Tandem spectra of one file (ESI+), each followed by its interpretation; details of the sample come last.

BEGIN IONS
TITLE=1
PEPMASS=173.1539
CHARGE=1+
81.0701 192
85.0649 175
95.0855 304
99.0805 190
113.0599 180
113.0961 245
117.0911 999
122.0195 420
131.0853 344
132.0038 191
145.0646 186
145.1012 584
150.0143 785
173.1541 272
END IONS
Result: Small ions: 117.0911 C6H13O2+, 113.0961 C7H13O+, 99.0805 C6H11O+, 85.0649 C5H9O+. No formula scored well. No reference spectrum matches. Elutes at 6.9 min.

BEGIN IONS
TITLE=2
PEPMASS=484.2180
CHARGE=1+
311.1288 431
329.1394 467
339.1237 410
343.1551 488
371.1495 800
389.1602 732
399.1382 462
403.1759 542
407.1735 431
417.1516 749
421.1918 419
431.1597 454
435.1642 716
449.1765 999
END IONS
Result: No formula scored well. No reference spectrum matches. Elutes at 6.8 min.

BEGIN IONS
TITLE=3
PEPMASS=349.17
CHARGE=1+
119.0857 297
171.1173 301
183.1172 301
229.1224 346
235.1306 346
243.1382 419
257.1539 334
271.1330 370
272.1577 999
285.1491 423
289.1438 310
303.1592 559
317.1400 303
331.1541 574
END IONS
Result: Probably not a sample metabolite as such: calcium adduct ion, CaC15H32NO3Cl+. (p = 0.51). Elutes at 6.9 min.

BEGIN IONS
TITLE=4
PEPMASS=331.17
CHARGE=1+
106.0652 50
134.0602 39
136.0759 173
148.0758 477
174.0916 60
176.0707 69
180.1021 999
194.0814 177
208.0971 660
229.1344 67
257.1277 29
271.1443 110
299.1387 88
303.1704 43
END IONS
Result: Small ions: 136.0759 C8H10NO+, 106.0652 C7H8N+. Possible markers: 136.0759 (tyrosine immonium). No formula scored well. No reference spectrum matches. Elutes at 6.9 min.

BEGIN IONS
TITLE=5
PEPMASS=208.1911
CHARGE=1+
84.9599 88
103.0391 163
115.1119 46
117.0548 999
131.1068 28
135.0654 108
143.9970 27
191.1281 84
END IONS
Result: No formula scored well. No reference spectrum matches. Elutes at 6.9 min.

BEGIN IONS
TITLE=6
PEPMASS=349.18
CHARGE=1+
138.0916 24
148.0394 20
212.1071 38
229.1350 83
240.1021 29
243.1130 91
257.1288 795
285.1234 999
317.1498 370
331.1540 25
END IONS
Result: Likely metal adduct ion. (p = 0.55). Elutes at 7.0 min.

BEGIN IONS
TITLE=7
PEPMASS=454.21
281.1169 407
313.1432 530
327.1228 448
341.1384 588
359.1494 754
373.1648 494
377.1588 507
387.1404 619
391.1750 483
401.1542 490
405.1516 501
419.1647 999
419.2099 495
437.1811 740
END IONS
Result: No formula scored well. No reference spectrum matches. Elutes at 6.8 min.

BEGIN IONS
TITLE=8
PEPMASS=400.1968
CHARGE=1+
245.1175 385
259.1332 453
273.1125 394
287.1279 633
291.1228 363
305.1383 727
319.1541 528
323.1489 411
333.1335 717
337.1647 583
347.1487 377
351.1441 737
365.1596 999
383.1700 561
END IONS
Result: No formula scored well. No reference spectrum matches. Elutes at 6.8 min.

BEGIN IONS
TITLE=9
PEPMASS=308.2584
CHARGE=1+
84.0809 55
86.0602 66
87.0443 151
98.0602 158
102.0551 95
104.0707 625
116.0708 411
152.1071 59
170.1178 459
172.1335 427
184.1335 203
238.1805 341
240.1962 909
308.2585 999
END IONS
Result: Small ions: 172.1335 C9H18NO2+, 170.1178 C9H16NO2+, 152.1071 C9H14NO+, 116.0708 C5H10NO2+, 104.0707 C4H10NO2+, 102.0551 C4H8NO2+, 98.0602 C5H8NO+, 87.0443 C4H7O2+, 86.0602 C4H8NO+, 84.0809 C5H10N+. No formula scored well. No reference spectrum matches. Elutes at 7.0 min.

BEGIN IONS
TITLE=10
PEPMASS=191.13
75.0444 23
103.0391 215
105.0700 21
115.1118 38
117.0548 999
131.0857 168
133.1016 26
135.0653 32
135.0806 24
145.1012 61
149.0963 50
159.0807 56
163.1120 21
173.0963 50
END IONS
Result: Small ions: 149.0963 C10H13O+, 145.1012 C11H13+, 131.0857 C10H11+. No formula scored well. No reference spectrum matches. Elutes at 6.9 min.

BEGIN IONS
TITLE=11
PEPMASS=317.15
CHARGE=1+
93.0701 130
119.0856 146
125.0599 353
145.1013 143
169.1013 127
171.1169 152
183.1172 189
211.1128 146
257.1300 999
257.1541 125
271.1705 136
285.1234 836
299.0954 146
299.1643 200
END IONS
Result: Small ions: 171.1169 C13H15+, 169.1013 C13H13+, 145.1013 C11H13+, 125.0599 C7H9O2+, 119.0856 C9H11+, 93.0701 C7H9+. No formula scored well. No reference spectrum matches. Elutes at 7.0 min.

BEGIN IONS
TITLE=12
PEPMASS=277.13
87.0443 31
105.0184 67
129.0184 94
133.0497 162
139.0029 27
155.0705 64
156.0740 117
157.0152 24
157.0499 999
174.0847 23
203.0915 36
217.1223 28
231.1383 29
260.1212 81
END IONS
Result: Small ions: 157.0499 C7H9O4+, 155.0705 C8H11O3+, 133.0497 C5H9O4+, 129.0184 C5H5O4+, 105.0184 C3H5O4+. No formula scored well. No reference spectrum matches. Elutes at 6.9 min.

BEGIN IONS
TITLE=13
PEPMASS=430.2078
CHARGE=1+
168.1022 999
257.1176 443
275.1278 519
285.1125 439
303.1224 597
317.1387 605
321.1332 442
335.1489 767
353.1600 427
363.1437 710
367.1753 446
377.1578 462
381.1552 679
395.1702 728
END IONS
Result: Small ions: 168.1022 C9H14NO2+. No formula scored well. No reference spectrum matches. Elutes at 6.8 min.

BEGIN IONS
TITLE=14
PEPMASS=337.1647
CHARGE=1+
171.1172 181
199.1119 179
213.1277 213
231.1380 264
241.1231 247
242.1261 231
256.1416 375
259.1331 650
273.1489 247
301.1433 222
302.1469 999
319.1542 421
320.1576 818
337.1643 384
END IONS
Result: Small ions: 171.1172 C13H15+. No formula scored well. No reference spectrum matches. Elutes at 7.0 min.

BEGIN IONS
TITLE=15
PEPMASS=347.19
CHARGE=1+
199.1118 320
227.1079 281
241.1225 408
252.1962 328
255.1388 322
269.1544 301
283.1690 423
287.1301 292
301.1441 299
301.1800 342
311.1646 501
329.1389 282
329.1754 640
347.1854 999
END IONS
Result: Probably not a sample metabolite as such: calcium adduct ion, CaC16H34NO2Cl+. (p = 0.53). Elutes at 6.8 min.

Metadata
Source given for the study: environmental samples
Instrument: Q Exactive
Extract: solid-phase extraction (PPL)
Material: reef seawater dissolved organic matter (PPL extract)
Setting: coral reef, Moorea
Project: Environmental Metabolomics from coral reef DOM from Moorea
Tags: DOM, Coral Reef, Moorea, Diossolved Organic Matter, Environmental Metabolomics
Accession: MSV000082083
